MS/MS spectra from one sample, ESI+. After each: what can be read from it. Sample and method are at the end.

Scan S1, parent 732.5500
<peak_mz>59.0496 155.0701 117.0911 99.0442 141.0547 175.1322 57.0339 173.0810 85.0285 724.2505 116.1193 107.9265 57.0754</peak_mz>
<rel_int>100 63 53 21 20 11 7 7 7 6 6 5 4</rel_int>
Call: Tentatively PPG (12), CC(O)COC(C)COC(C)COC(C)COC(C)COC(C)COC(C)COC(C)COC(C)COC(C)COC(C)COC(C)CO (C36H74O13, [M+NH4]+). Estimated probability 0.52. It comes off at 5.7 min.
Chance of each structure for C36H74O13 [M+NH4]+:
  PPG (12), CC(O)COC(C)COC(C)COC(C)COC(C)COC(C)COC(C)COC(C)COC(C)COC(C)COC(C)COC(C)CO: 0.52
  other: 0.48
Fragment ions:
  57.0339 C3H5O+
  59.0496 C3H7O+
  85.0285 C4H5O2+
  99.0442 C5H7O2+
  117.0911 C6H13O2+
  141.0547 C7H9O3+
  155.0701 C8H11O3+
  173.0810 C8H13O4+
  175.1322 C9H19O3+

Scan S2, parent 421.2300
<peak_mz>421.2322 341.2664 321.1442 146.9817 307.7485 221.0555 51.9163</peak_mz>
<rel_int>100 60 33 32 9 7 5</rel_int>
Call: [M+Na]+ of C18H39O7P, probably Tri(butoxyethyl)phosphate, CCCCOCCOP(=O)(OCCOCCCC)OCCOCCCC. Estimated probability 0.87. It comes off at 6.4 min.
Chance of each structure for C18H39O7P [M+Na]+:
  Tri(butoxyethyl)phosphate, CCCCOCCOP(=O)(OCCOCCCC)OCCOCCCC: 0.87
  other: 0.13
Fragment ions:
  146.9817 C2H5NaO4P+
  221.0555 C6H15NaO5P+
  321.1442 C12H27NaO6P+ (loss of C6H12O)
  341.2664 C18H38NaO4+ (loss of HPO3)
  421.2322 precursor

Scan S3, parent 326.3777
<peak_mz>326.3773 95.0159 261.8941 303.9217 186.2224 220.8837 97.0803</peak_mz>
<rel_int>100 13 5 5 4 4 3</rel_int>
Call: Ion formula probably C22H48N+. This scan alone may not settle the call. It comes off at 6.9 min.

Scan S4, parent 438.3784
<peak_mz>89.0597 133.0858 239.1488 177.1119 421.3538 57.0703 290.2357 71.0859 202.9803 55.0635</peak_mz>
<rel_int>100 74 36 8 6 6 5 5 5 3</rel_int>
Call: Likely formula C23H48O6 ([M+NH4]+, ion C23H52NO6+). Estimated probability 0.89. It comes off at 7.2 min.
Chance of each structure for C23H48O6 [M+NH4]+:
  2-[2-[2-[2-(2-tridecoxyethoxy)ethoxy]ethoxy]ethoxy]ethanol, CCCCCCCCCCCCCOCCOCCOCCOCCOCCO: 0.13
  CCCCCCCCCCCC(C)OCCOCCOCCOCCOCCO (in silico): 0.08
  CCCCCCCC(CCCCC)OCCOCCOCCOCCOCCO: 0.03
  other: 0.76
Fragment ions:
  57.0703 C4H9+
  71.0859 C5H11+
  239.1488 C10H23O6+ (loss of C13H29N)
  421.3538 C23H49O6+ (loss of NH3)

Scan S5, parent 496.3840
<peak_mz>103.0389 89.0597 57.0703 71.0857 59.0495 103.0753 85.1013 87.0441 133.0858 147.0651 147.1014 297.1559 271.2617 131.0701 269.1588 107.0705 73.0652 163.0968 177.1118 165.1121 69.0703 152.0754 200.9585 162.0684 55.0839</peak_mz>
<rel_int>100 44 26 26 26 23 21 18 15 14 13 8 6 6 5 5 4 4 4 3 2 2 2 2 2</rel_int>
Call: Tentatively CCCCCCCCCCCCCOCCOCCOCCOCCOCCOCC(=O)O or a related isomer (C25H50O8, [M+NH4]+). Class: Carboxylic acids and derivatives. Estimated probability 0.59. It comes off at 7.3 min.
Chance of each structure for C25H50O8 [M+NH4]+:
  CCCCCCCCCCCCCOCCOCCOCCOCCOCCOCC(=O)O: 0.59
  other: 0.41
Fragment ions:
  57.0703 C4H9+
  59.0495 C3H7O+
  71.0857 C5H11+
  73.0652 C4H9O+
  85.1013 C6H13+
  87.0441 C4H7O2+
  89.0597 C4H9O2+
  103.0389 C4H7O3+
  103.0753 C5H11O2+
  107.0705 C4H11O3+
  131.0701 C6H11O3+
  133.0858 C6H13O3+
  147.0651 C6H11O4+
  147.1014 C7H15O3+
  269.1588 C11H25O7+
  297.1559 C12H25O8+ (loss of C13H29N)

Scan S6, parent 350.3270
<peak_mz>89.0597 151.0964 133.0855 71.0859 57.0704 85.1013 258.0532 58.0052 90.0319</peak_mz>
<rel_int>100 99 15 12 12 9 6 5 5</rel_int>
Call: Tentatively 2-[2-(2-tridecoxyethoxy)ethoxy]ethanol, CCCCCCCCCCCCCOCCOCCOCCO or a related isomer (C19H40O4, [M+NH4]+). Class: Organooxygen compounds. Estimated probability 0.57. It comes off at 7.4 min.
Chance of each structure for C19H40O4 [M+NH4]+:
  2-[2-(2-tridecoxyethoxy)ethoxy]ethanol, CCCCCCCCCCCCCOCCOCCOCCO: 0.57
  2-[2-[2-(11-methyldodecoxy)ethoxy]ethoxy]ethanol, CC(C)CCCCCCCCCCOCCOCCOCCO: 0.07
  other: 0.36
Fragment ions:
  57.0704 C4H9+
  71.0859 C5H11+
  85.1013 C6H13+
  151.0964 C6H15O4+ (loss of C13H29N)

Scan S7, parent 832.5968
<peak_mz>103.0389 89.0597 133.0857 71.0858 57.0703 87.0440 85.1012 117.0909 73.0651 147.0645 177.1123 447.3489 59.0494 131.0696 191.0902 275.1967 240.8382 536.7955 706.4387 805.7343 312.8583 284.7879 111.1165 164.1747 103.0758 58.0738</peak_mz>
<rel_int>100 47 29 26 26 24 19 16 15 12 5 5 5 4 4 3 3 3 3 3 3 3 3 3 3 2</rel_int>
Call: Tentatively CCCCCCCCCCCCCCCOCCOCCOCCOCCOCCOCCOCCOCCOCCOCCOCCOCCOCC(=O)O or a related isomer (C41H82O15, [M+NH4]+). Estimated probability 0.64. It comes off at 7.8 min.
Chance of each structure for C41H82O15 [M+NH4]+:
  CCCCCCCCCCCCCCCOCCOCCOCCOCCOCCOCCOCCOCCOCCOCCOCCOCCOCC(=O)O: 0.64
  other: 0.36
Fragment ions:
  57.0703 C4H9+
  59.0494 C3H7O+
  71.0858 C5H11+
  73.0651 C4H9O+
  85.1012 C6H13+
  87.0440 C4H7O2+
  89.0597 C4H9O2+
  103.0389 C4H7O3+
  117.0909 C6H13O2+
  131.0696 C6H11O3+
  133.0857 C6H13O3+
  147.0645 C6H11O4+
  177.1123 C8H17O4+

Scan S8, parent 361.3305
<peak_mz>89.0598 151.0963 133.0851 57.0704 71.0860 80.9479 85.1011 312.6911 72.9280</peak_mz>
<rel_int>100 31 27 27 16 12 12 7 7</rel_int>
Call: Tentatively 2-[2-(2-pentadecoxyethoxy)ethoxy]ethanol, CCCCCCCCCCCCCCCOCCOCCOCCO or a related isomer (C21H44O4, [M+H]+). Class: Organooxygen compounds. Estimated probability 0.65. It comes off at 8.1 min.
Chance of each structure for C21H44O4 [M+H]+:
  2-[2-(2-pentadecoxyethoxy)ethoxy]ethanol, CCCCCCCCCCCCCCCOCCOCCOCCO: 0.65
  other: 0.35
Fragment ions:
  57.0704 C4H9+
  71.0860 C5H11+
  85.1011 C6H13+
  151.0963 C6H15O4+

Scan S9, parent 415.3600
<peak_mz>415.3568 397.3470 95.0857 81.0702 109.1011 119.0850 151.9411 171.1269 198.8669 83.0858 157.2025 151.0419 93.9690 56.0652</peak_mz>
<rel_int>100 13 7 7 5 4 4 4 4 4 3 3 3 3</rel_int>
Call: Low-mass fragments fit 119.0850 C9H11+, 109.1011 C8H13+, 95.0857 C7H11+, 83.0858 C6H11+, 81.0702 C6H9+. Formula: undetermined. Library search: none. It comes off at 8.9 min.

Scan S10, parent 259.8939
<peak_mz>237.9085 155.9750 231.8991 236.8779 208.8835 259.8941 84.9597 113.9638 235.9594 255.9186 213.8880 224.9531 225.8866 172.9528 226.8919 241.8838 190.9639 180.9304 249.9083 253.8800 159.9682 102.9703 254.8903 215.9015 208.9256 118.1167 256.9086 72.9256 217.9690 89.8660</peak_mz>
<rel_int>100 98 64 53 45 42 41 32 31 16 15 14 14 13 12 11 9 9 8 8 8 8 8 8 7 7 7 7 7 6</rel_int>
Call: Likely inorganic or metal-containing ion. Estimated probability 0.80. It comes off at 12.0 min.

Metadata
Organism or sample type: Homo sapiens
Instrument: Q Exactive
Preparation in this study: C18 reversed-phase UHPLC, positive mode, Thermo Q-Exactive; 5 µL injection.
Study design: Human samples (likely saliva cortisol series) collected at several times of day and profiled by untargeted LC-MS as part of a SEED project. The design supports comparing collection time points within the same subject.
Sample: method: C18 reversed-phase, positive mode, Q Exactive; time: waking
Title: SEED - - part 1 Jan 2018
Repository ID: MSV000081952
